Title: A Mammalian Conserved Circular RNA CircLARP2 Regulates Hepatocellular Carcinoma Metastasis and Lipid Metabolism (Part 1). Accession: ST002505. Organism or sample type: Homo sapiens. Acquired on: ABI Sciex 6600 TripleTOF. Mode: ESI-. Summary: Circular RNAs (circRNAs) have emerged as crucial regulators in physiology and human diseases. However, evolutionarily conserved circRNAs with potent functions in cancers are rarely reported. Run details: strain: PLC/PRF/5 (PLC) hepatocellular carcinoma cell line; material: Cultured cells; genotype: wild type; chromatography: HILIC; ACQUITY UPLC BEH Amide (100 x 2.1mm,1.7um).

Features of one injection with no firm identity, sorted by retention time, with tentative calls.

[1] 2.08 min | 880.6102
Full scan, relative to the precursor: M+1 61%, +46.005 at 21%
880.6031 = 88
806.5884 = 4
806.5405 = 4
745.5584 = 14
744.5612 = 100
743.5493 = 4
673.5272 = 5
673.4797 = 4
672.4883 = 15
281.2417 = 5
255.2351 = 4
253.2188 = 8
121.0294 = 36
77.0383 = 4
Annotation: Ion formula probably C49H87NO10P-. A better scan would help confirm this.

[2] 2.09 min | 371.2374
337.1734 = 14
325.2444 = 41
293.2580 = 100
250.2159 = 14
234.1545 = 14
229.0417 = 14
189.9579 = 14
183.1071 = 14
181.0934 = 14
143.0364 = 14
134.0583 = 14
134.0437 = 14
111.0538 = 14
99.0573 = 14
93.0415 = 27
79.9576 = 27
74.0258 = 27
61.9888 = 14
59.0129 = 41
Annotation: Small ions: 99.0573 C4H7N2O-, 74.0258 C2H4NO2-, 59.0129 C2H3O2-. Commonly read as 74.0258 (glycinate), though other structures fit. Formula candidates: C19H35N2O3S- (score 0.25, explains 68%). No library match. The spectrum may be mixed.

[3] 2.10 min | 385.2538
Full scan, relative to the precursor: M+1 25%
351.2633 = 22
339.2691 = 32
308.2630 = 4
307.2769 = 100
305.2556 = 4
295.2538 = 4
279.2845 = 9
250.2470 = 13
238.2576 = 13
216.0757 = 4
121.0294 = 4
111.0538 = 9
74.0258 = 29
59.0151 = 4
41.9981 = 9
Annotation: Likely formula C20H38N2O3S ([M-H]-, ion C20H37N2O3S-). A better scan would help confirm this.
Peaks: 351.2633 C20H35N2O3- (loss of H2S); 307.2769 C19H35N2O- (loss of CH2O2S); 121.0294 C7H5O2-; 74.0258 C2H4NO2-; 59.0151 C2H3O2-; 41.9981 CNO-

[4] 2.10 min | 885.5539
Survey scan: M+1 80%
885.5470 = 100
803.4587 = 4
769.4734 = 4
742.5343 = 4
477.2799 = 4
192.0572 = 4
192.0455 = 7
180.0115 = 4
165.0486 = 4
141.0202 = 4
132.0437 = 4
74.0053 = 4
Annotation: Ion formula probably C47H82O13P-. A better scan would help confirm this.

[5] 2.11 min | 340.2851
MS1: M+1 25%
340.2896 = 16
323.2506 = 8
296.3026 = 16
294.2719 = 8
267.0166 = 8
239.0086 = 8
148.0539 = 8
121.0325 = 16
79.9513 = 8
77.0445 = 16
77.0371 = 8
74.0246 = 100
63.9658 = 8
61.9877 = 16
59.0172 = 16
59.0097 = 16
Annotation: Ion formula probably C20H38NO3-.
Peaks: 74.0246 C2H4NO2-

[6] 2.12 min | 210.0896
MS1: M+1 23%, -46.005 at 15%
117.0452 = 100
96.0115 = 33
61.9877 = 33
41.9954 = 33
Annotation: The ion is C9H12N3O3-. A better scan would help confirm this.
Peaks: 117.0452 C7H5N2- (loss of C2H7NO3)

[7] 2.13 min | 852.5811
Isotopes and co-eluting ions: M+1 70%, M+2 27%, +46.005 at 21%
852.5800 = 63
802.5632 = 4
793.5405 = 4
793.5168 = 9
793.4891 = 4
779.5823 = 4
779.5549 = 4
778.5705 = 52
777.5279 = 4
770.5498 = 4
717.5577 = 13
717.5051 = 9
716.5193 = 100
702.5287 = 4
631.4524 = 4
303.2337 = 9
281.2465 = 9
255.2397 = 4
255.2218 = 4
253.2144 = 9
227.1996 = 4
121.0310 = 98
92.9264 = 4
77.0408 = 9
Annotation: Ion formula probably C47H83NO10P-. A better scan would help confirm this.
Peaks: 852.5800 precursor; 802.5632 C43H81NO10P- (loss of C4H2); 793.5405 C45H78O9P- (loss of C2H5NO); 779.5549 C45H80O8P- (loss of C2H3NO2); 778.5705 C45H81NO7P- (loss of C2H2O3); 770.5498 C46H77NO6P- (loss of CH6O4); 717.5577 C44H78O5P-; 303.2337 C20H31O2-; 281.2465 C18H33O2-; 227.1996 C14H27O2-; 77.0408 C6H5-

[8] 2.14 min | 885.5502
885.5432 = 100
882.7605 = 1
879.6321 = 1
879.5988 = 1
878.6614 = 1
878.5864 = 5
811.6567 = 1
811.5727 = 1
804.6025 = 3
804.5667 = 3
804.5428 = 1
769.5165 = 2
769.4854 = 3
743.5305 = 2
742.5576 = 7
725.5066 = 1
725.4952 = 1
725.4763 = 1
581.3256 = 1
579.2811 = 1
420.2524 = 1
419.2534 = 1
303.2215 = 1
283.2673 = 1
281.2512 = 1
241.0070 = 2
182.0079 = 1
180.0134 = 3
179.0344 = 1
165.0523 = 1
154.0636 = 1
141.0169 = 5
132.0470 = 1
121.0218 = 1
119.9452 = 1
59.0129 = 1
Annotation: Probably PI 38:4, C47H83O13P, as [M-H]-.
